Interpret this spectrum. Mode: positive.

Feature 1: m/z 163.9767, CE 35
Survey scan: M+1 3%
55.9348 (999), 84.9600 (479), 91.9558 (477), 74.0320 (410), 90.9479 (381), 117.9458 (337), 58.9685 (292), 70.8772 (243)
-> Reads as inorganic or metal-containing ion. Confidence 0.80. Eluted at 317 s.

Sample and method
Sample origin: Vibrio cholerae
Mass spectrometer: Thermo Fusion Orbitrap
Method: rp pos
Strain: N16961 background
Material: bacterial cells
Run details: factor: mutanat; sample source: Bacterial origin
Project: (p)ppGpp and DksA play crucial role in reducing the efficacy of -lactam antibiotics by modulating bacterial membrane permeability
